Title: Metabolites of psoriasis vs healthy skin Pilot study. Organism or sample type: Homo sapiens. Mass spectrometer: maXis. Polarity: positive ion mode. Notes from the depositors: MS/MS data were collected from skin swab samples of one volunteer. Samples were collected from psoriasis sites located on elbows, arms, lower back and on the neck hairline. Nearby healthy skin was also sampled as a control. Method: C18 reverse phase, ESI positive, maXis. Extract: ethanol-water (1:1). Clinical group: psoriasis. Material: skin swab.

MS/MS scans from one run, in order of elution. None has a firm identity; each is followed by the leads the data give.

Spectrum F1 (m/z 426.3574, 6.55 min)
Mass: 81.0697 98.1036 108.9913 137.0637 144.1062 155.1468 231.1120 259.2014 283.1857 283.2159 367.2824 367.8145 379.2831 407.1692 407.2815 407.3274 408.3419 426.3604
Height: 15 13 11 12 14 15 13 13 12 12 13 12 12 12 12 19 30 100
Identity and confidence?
Neutral losses: C3H9N to 367.2824. Fragments with one fitting formula: 81.0697 C6H9+.

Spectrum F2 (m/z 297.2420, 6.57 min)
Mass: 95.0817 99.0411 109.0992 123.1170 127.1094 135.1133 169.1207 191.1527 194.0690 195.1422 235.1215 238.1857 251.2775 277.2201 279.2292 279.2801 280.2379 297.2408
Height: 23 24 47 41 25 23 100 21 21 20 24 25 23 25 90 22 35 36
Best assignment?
Ion formula C18H33O3+; adduct and structure open. This scan alone may not settle the call. Some main peaks are unassigned, so the spectrum may be mixed.

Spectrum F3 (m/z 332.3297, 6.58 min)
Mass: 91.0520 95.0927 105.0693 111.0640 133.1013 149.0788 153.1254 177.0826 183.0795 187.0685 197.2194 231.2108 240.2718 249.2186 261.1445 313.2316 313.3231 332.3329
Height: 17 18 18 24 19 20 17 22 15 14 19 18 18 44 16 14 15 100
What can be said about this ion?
Fragments with one fitting formula: 133.1013 C10H13+, 105.0693 C8H9+.

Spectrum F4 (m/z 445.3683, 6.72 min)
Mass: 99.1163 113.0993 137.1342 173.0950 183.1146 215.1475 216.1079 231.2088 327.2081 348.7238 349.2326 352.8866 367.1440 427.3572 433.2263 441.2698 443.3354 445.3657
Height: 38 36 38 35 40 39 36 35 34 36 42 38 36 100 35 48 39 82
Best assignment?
Ion formula C29H49O3+; adduct and structure open. Some main peaks are unassigned, so the spectrum may be mixed.

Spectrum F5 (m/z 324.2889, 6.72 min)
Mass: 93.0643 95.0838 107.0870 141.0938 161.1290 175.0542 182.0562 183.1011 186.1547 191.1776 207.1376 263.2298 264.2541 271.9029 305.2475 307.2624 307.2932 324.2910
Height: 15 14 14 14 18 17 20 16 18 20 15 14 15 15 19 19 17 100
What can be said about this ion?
Tentative composition C20H38NO2+. This scan alone may not settle the call.

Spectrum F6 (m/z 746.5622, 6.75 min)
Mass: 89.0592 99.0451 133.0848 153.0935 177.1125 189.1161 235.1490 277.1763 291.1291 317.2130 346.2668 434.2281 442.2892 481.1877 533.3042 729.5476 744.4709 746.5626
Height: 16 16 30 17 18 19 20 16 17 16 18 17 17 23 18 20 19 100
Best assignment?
Tentative composition C37H80NO13+. The call may need more than this one scan.

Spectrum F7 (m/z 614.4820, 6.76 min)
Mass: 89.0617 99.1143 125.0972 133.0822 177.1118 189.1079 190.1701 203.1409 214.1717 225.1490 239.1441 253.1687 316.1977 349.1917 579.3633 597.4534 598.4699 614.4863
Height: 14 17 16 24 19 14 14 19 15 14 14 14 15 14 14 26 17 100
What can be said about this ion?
Tentative composition C31H68NO10+. This scan alone may not settle the call.

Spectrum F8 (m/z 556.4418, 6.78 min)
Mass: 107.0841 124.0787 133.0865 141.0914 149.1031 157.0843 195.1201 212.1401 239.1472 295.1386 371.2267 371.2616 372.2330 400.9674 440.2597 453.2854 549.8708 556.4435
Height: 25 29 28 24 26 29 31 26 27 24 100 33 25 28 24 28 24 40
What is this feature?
Ion C28H62NO9+, likely [M+NH4]+ of C28H58O9; structure open.

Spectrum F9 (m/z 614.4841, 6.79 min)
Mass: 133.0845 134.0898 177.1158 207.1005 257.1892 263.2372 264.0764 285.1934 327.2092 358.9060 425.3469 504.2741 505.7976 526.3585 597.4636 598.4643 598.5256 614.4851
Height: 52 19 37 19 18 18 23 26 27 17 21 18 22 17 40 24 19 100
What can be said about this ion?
Tentative composition C31H68NO10+. This scan alone may not settle the call.

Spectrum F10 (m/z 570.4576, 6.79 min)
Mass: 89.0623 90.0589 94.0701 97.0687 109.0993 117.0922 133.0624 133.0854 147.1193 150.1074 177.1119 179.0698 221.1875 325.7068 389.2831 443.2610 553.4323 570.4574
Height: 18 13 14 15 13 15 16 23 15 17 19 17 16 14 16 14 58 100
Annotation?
Tentative composition C29H64NO9+. The call may need more than this one scan. Some main peaks are unassigned, so the spectrum may be mixed.

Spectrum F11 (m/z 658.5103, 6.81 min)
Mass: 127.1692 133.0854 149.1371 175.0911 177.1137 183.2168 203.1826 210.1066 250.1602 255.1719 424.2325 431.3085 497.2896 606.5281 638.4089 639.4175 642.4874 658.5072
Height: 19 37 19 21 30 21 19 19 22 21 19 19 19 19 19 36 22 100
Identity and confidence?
Tentative composition C33H72NO11+. This scan alone may not settle the call.

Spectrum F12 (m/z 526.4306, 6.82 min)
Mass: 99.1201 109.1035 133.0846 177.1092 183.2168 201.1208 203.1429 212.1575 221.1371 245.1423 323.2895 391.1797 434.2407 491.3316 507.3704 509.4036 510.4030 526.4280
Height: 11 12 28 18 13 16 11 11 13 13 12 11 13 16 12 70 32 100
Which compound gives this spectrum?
Neutral losses: NH3 to 509.4036.

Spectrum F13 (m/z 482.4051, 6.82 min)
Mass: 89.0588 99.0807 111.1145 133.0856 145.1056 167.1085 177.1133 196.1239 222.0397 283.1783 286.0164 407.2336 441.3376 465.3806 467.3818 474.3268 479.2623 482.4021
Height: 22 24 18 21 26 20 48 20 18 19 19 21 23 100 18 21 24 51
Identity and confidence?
Tentative composition C25H56NO7+. This scan alone may not settle the call.

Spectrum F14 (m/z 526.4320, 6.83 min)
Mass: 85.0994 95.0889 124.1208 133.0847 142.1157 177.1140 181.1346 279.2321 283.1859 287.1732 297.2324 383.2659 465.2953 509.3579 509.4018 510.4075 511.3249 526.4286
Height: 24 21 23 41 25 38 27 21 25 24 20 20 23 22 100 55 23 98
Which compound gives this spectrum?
Tentative composition C27H60NO8+. The call may need more than this one scan.

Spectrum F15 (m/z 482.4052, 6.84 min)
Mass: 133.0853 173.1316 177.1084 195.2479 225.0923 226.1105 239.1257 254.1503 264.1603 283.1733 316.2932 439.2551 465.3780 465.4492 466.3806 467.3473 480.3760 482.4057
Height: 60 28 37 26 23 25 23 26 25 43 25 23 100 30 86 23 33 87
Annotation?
Tentative composition C25H56NO7+. This scan alone may not settle the call.

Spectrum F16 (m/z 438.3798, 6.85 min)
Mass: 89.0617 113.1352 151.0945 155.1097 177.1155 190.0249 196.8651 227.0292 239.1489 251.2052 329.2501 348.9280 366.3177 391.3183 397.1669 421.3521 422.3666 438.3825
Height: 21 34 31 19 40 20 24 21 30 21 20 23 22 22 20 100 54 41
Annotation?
Tentative composition C23H52NO6+. This scan alone may not settle the call. Some main peaks are unassigned, so the spectrum may be mixed.

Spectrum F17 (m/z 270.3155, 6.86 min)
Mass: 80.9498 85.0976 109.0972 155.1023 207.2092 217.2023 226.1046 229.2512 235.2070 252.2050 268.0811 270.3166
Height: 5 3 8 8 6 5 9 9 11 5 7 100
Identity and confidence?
Tentative composition C18H40N+.

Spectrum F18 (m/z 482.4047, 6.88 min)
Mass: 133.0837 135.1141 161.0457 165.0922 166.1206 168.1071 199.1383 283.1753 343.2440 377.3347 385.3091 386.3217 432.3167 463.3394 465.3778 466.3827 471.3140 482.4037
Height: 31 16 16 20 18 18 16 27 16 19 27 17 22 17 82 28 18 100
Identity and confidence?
Tentative composition C25H56NO7+. This scan alone may not settle the call. Some main peaks are unassigned, so the spectrum may be mixed.

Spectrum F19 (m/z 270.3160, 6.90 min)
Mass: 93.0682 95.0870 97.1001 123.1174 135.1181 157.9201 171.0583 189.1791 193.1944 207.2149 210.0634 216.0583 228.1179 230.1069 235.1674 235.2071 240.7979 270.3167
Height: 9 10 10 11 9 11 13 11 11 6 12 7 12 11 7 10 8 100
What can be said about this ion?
Tentative composition C18H40N+.

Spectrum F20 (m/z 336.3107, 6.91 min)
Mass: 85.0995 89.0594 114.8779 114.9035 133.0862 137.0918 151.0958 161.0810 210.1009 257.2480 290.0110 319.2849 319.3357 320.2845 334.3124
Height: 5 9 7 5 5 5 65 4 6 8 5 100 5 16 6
ann: - - - - - - [C6H15O4+ (C12H27N lost)] - - [C16H33O2+ (C2H9NO2 lost)] - [C18H39O4+ (NH3 lost)] - - -
What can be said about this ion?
Tentatively Triethylene Glycol Monododecyl Ether, CCCCCCCCCCCCOCCOCCOCCO or a related isomer (C18H38O4, [M+NH4]+). This scan alone may not settle the call. (p = 0.69).
Ranked candidates for C18H38O4 [M+NH4]+: Triethylene Glycol Monododecyl Ether, CCCCCCCCCCCCOCCOCCOCCO: 0.27; not listed: 0.73

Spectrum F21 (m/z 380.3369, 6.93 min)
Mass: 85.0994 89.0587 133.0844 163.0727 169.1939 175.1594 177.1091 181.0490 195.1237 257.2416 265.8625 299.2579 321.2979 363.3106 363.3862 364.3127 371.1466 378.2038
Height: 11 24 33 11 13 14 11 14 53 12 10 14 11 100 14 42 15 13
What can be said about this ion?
Tentatively 3,6,9,12-Tetraoxatetracosan-1-ol, CCCCCCCCCCCCOCCOCCOCCOCCO or a related isomer (C20H42O5, [M+NH4]+).

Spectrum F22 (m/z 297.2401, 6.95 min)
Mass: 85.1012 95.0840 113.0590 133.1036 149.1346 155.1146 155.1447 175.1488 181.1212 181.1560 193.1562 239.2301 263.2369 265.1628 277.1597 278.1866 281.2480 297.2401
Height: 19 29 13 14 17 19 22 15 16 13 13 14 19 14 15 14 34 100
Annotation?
Tentative composition C16H34NaO3+. Another ion of the same compound would help confirm this.

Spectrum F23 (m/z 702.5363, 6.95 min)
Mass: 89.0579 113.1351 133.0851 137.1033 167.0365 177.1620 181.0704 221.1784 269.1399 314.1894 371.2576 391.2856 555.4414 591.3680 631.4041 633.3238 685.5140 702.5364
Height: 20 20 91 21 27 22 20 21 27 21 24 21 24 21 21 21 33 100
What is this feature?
Tentative composition C35H76NO12+. The call may need more than this one scan.

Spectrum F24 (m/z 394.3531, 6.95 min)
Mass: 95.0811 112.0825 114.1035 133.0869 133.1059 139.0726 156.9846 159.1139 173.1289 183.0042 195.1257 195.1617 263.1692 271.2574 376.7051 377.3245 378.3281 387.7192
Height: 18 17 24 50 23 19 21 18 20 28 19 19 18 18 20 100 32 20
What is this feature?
Tentative composition C21H48NO5+. This scan alone may not settle the call. Some main peaks are unassigned, so the spectrum may be mixed.

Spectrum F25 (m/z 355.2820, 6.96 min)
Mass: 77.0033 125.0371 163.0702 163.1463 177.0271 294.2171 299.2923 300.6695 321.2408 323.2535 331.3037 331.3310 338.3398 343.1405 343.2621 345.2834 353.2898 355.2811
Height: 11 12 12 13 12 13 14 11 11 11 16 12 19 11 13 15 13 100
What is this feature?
Tentative composition C19H40NaO4+. Another ion of the same compound would help confirm this.
